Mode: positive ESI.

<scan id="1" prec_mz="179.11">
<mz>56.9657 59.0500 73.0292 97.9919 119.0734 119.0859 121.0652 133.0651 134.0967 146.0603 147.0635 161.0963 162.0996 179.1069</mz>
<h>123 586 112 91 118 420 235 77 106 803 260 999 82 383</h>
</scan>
No annotation. RT = 30.1 min

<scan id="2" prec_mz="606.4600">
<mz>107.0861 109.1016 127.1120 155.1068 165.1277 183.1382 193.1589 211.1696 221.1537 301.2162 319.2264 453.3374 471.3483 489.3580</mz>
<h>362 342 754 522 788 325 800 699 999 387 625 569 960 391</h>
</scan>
By mass alone: 165.1277 C11H17O+, 155.1068 C9H15O2+, 127.1120 C8H15O+, 109.1016 C8H13+, 107.0861 C8H11+. RT = 29.9 min

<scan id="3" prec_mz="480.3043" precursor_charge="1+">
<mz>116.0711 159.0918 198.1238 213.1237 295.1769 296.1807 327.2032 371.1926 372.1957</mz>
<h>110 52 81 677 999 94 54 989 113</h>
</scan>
By mass alone: 159.0918 C10H11N2+, 116.0711 C5H10NO2+. RT = 30.7 min

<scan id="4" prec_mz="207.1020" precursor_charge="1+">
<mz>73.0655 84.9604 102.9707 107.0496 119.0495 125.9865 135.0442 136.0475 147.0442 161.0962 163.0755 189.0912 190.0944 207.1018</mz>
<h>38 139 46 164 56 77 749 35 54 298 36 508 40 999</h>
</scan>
By mass alone: 107.0496 C7H7O+. RT = 30.0 min

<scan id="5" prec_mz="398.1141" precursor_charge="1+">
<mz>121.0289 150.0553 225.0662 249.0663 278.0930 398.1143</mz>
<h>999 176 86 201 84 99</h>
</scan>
No confident match or formula. RT = 31.5 min

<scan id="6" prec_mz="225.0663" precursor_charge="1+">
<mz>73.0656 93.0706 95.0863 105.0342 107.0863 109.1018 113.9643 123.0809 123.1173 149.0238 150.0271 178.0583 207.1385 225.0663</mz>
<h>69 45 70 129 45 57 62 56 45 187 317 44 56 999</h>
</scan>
By mass alone: 123.0809 C8H11O+, 109.1018 C8H13+. RT = 31.5 min

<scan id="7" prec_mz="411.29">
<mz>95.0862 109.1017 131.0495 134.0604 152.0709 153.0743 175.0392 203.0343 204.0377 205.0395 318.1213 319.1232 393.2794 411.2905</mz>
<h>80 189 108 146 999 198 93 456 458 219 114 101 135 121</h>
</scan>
By mass alone: 152.0709 C8H10NO2+, 109.1017 C8H13+. RT = 31.6 min

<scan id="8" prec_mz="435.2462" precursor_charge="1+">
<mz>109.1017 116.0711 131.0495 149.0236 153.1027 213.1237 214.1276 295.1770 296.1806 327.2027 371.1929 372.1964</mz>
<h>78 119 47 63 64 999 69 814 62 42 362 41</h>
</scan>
By mass alone: 153.1027 C8H13N2O+, 116.0711 C5H10NO2+, 109.1017 C8H13+. RT = 30.7 min

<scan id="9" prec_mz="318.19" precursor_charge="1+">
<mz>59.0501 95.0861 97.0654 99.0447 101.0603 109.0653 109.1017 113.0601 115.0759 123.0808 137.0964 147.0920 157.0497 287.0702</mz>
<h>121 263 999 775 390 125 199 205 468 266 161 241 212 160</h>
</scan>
By mass alone: 157.0497 C7H9O4+, 147.0920 C9H11N2+, 137.0964 C9H13O+, 123.0808 C8H11O+, 115.0759 C6H11O2+, 113.0601 C6H9O2+, 109.1017 C8H13+, 109.0653 C7H9O+, 101.0603 C5H9O2+, 99.0447 C5H7O2+, 97.0654 C6H9O+, 95.0861 C7H11+. RT = 31.3 min

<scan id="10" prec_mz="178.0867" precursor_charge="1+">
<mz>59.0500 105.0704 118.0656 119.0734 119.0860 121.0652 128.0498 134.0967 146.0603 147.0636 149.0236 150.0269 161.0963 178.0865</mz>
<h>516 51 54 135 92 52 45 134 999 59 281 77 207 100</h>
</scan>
By mass alone: 134.0967 C9H12N+, 121.0652 C8H9O+, 119.0860 C9H11+, 118.0656 C8H8N+, 105.0704 C8H9+. RT = 30.1 min

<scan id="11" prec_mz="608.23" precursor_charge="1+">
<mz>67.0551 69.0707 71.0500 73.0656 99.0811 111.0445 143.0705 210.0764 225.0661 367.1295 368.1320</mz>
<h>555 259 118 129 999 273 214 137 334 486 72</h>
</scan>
By mass alone: 143.0705 C7H11O3+, 111.0445 C6H7O2+, 99.0811 C6H11O+. RT = 30.9 min

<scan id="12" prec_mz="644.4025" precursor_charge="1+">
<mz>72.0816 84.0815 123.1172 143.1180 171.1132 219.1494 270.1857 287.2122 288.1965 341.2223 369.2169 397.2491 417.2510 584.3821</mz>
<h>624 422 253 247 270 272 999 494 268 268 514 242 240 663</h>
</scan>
By mass alone: 171.1132 C8H15N2O2+, 143.1180 C7H15N2O+, 123.1172 C9H15+. RT = 30.0 min

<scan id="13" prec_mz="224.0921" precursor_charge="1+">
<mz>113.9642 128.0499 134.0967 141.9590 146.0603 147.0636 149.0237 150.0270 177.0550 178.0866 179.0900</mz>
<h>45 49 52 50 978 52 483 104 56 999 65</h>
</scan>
By mass alone: 134.0967 C9H12N+. RT = 30.1 min

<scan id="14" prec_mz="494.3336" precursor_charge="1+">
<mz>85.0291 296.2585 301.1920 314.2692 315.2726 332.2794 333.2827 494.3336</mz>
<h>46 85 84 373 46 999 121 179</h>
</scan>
No annotation. RT = 31.1 min

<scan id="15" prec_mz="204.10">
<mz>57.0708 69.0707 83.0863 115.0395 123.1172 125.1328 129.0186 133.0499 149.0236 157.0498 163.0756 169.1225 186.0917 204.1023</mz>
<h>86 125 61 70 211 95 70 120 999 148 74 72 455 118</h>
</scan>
By mass alone: 157.0498 C7H9O4+, 133.0499 C5H9O4+, 129.0186 C5H5O4+, 123.1172 C9H15+, 115.0395 C5H7O3+. RT = 31.5 min

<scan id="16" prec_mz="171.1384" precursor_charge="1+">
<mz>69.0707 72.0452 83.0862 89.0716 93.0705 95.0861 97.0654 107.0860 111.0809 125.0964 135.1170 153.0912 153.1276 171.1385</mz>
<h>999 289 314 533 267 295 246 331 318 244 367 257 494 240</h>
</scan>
By mass alone: 153.1276 C10H17O+, 125.0964 C8H13O+, 111.0809 C7H11O+, 97.0654 C6H9O+, 95.0861 C7H11+. RT = 30.4 min

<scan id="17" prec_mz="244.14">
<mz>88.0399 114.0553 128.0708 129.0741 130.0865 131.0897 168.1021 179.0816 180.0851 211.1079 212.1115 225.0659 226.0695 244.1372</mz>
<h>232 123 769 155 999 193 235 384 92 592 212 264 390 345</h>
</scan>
No confident match or formula. RT = 30.1 min

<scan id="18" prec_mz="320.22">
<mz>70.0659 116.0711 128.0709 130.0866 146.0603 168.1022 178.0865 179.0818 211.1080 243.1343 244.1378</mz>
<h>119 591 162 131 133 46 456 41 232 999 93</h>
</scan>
By mass alone: 130.0866 C6H12NO2+, 128.0709 C6H10NO2+, 116.0711 C5H10NO2+. RT = 30.1 min

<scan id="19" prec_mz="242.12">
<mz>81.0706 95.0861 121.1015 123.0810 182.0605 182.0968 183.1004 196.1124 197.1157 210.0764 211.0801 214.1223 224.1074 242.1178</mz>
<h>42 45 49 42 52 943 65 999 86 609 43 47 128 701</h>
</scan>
Unknown. RT = 31.5 min

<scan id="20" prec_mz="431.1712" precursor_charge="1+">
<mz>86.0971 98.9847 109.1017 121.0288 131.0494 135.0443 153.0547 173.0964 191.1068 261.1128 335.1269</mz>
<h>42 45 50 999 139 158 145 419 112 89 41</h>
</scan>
By mass alone: 153.0547 C8H9O3+, 109.1017 C8H13+. RT = 31.2 min

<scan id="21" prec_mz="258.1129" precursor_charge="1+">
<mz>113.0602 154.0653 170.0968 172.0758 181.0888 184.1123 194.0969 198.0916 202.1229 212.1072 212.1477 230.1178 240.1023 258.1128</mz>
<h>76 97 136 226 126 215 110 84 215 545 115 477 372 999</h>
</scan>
By mass alone: 170.0968 C12H12N+, 113.0602 C6H9O2+. RT = 29.9 min

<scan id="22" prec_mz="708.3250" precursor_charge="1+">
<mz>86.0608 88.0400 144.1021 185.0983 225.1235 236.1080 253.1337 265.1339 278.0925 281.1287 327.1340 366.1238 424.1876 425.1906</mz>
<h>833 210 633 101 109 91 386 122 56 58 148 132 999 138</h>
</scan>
By mass alone: 144.1021 C7H14NO2+, 88.0400 C3H6NO2+. RT = 31.4 min

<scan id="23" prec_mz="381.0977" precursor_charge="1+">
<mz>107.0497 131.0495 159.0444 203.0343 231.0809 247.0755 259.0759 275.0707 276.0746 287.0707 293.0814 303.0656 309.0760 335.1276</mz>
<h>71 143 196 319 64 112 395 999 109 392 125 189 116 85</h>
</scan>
By mass alone: 107.0497 C7H7O+. RT = 31.6 min

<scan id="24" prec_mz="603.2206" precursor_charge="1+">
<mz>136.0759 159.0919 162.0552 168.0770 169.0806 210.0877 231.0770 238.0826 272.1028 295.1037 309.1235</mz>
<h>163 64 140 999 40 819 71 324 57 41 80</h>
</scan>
By mass alone: 168.0770 C7H10N3O2+, 159.0919 C10H11N2+, 136.0759 C8H10NO+. Possible markers: 136.0759 (tyrosine immonium). RT = 29.9 min

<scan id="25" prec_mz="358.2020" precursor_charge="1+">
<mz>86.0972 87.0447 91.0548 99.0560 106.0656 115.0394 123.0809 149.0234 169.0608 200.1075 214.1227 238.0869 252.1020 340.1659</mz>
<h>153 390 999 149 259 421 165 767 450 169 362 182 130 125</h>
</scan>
By mass alone: 149.0234 C8H5O3+, 123.0809 C8H11O+, 115.0394 C5H7O3+, 106.0656 C7H8N+, 91.0548 C7H7+, 87.0447 C4H7O2+. Possible markers: 149.0234 (phthalate), 91.0548 (benzyl or tropylium). RT = 30.6 min

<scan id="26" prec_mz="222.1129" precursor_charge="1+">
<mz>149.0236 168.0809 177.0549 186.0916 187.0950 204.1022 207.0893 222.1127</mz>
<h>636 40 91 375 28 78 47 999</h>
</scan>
Unassigned. RT = 31.4 min

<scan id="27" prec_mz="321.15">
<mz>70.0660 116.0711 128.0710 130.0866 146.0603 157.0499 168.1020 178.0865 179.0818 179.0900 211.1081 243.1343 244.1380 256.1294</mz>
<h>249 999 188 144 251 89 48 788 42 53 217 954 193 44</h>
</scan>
By mass alone: 157.0499 C7H9O4+, 130.0866 C6H12NO2+, 128.0710 C6H10NO2+, 116.0711 C5H10NO2+. RT = 30.0 min

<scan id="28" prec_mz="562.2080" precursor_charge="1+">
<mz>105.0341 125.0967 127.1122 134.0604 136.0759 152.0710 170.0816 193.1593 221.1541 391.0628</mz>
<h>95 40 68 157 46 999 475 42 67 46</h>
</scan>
By mass alone: 170.0816 C8H12NO3+, 152.0710 C8H10NO2+, 127.1122 C8H15O+. RT = 31.5 min

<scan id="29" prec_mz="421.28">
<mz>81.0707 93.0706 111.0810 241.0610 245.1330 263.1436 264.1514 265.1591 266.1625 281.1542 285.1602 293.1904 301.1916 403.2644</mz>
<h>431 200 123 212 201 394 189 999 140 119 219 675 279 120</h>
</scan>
By mass alone: 111.0810 C7H11O+. RT = 30.3 min

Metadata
Source: Aspergillus terreus
Acquired on: Q Exactive
Dataset: FAC-MS A terreus
Tags: FAC-MS
